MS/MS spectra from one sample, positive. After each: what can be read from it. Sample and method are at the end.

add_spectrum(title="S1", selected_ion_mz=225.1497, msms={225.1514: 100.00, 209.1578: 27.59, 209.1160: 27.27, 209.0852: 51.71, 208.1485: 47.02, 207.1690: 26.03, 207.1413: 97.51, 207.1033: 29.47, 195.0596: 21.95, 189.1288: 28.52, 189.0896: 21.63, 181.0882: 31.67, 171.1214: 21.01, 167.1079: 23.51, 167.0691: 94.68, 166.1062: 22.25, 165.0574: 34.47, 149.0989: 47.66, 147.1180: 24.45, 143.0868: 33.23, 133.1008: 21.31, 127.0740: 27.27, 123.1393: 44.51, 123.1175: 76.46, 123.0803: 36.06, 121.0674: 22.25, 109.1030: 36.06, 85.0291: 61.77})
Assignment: Neutral losses: 2 H2O to 189.1288. Small ions: 133.1008 C10H13+, 123.0803 C8H11O+. Retention 2.2 min.

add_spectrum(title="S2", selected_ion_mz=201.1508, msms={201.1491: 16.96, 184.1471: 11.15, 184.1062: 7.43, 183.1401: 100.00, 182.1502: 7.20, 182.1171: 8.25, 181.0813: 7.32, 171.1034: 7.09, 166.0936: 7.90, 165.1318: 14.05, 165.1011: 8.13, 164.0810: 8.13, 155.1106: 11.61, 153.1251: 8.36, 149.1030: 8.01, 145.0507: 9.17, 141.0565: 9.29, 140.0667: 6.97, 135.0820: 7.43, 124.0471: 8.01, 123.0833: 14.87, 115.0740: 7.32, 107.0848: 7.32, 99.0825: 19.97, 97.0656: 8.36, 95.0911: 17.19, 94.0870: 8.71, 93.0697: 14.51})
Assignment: Neutral losses: H2O to 183.1401. Retention 2.3 min.

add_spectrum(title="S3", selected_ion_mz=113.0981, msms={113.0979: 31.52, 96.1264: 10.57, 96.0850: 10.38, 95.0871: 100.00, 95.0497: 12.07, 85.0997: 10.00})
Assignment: Neutral losses: H2O to 95.0871. Retention 2.6 min.

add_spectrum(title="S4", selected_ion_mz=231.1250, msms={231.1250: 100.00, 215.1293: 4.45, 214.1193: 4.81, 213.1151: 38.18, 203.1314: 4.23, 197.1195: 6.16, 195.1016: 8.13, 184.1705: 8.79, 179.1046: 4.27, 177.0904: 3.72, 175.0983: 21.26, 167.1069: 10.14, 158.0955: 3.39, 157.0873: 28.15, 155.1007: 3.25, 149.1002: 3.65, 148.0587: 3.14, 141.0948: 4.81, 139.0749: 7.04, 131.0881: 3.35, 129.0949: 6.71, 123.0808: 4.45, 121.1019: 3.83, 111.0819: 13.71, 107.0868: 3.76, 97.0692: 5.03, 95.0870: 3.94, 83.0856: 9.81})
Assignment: Neutral losses: CH2O2 + H2O to 167.1069. Small ions: 167.1069 C10H15O2+, 158.0955 C11H12N+, 123.0808 C8H11O+, 83.0856 C6H11+. Retention 2.6 min.

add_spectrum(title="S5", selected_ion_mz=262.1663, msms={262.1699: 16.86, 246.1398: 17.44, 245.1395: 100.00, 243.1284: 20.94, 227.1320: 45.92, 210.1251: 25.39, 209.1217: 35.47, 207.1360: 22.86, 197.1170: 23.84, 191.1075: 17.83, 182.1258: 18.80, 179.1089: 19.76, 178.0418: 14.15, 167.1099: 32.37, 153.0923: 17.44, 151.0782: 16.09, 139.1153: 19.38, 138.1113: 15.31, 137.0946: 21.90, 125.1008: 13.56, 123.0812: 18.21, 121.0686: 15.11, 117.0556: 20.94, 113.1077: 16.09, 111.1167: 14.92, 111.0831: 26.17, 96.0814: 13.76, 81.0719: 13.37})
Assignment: Best ion formula, uncertain: C12H24NO5+. A better scan would help confirm this. Retention 2.2 min.

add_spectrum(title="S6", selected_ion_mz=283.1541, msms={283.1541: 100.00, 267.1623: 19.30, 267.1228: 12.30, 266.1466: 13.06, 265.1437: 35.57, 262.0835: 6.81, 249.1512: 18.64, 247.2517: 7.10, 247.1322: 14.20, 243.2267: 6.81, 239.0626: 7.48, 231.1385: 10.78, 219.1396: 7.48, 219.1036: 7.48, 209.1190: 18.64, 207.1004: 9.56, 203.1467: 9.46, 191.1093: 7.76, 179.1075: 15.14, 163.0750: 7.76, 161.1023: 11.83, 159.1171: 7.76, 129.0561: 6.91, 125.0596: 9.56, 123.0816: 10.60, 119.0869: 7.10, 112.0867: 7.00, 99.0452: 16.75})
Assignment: C15H23O5+; most likely C15H22O5 as [M+H]+. No structure assigned. Retention 2.3 min.

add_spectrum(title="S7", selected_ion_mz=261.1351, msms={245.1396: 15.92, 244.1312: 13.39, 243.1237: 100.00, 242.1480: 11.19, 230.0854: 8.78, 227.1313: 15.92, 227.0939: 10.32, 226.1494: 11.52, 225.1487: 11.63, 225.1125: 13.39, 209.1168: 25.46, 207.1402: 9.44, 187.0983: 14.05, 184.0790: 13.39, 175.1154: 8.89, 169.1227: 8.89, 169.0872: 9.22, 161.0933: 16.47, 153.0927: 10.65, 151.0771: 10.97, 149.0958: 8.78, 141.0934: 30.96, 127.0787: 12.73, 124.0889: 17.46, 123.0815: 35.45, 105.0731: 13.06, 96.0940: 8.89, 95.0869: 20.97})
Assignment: Best ion formula, uncertain: C12H21O6+. A better scan would help confirm this. Retention 2.4 min.

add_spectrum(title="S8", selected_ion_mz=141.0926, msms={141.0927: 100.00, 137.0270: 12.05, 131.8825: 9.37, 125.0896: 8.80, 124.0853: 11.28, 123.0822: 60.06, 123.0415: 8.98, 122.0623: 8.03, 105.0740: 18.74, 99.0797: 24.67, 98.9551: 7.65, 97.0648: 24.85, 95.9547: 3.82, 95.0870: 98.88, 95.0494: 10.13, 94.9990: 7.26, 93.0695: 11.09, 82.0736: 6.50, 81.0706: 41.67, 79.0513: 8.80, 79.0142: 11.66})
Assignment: Neutral losses: H2O to 123.0822, CH2O2 to 95.0870, C2H6O to 95.0494, C2H4O2 to 81.0706. Small ions: 97.0648 C6H9O+, 95.0494 C6H7O+, 93.0695 C7H9+. Retention 2.3 min.

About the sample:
Organism or sample type: Homo sapiens
Instrument: maXis
Preparation in this study: Swab samples analyzed by LC-MS on a C18 column in positive mode, maXis instrument.
This injection: material: skin swab, chest; method: C18 column, positive mode, maXis
Title: Surferbiome London
